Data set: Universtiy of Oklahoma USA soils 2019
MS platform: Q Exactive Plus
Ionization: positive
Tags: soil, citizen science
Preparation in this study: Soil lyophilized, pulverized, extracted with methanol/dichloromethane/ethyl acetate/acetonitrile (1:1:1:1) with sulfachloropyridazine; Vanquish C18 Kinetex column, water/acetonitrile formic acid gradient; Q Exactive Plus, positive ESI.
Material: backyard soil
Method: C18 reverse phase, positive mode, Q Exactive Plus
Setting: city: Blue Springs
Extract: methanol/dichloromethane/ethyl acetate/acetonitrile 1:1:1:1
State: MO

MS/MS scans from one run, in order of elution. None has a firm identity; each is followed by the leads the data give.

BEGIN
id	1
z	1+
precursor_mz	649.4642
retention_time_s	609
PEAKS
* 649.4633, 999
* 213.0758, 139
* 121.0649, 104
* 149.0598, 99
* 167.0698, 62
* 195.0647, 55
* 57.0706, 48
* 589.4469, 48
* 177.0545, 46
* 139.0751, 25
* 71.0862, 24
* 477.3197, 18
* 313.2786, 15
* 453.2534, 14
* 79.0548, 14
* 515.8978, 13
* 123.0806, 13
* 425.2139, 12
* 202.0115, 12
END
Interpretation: Best ion formula, uncertain: C42H64O3P+. What was isolated is the M+2 isotope of that ion.

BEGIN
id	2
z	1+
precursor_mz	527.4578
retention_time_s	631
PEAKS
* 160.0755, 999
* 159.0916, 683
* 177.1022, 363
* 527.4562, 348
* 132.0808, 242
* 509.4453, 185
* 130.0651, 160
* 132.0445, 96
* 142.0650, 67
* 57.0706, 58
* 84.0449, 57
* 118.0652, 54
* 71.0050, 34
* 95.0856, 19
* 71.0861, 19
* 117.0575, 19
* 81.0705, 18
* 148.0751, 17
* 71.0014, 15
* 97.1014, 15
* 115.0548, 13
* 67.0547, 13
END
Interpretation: Likely N-lignoceroyl-5-hydroxytryptamide, CCCCCCCCCCCCCCCCCCCCCCCC(=O)NCCc1c[nH]c2ccc(O)cc12 or a close isomer (C34H58N2O2, [M+H]+). Likely class: Indoles and derivatives.
Candidates for C34H58N2O2 [M+H]+, with the chance of each: 0.77 N-lignoceroyl-5-hydroxytryptamide, CCCCCCCCCCCCCCCCCCCCCCCC(=O)NCCc1c[nH]c2ccc(O)cc12; 0.23 not listed
Peaks: 527.4562: C34H59N2O2+ precursor; 509.4453: C34H57N2O+ loss of H2O; 177.1022: C10H13N2O+; 160.0755: C10H10NO+; 159.0916: C10H11N2+; 142.0650: C10H8N+; 132.0808: C9H10N+; 132.0445: C8H6NO+; 130.0651: C9H8N+; 118.0652: C8H8N+; 84.0449: C4H6NO+; 57.0706: C4H9+

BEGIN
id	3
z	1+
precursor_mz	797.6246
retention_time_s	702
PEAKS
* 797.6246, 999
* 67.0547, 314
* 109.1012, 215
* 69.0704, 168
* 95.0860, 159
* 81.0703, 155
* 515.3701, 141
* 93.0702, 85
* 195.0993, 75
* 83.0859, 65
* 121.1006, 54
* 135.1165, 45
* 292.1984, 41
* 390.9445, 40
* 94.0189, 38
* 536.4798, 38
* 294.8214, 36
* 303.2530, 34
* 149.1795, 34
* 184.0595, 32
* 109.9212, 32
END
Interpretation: Best ion formula, uncertain: C48H86NaO7+. Likely class: Glycerolipids.
Peaks: 797.6246: C48H86NaO7+ precursor; 515.3701: C30H52NaO5+; 303.2530: C17H35O4+; 195.0993: C9H16NaO3+; 135.1165: C10H15+; 121.1006: C9H13+; 109.1012: C8H13+; 95.0860: C7H11+; 93.0702: C7H9+; 83.0859: C6H11+; 81.0703: C6H9+; 69.0704: C5H9+; 67.0547: C5H7+
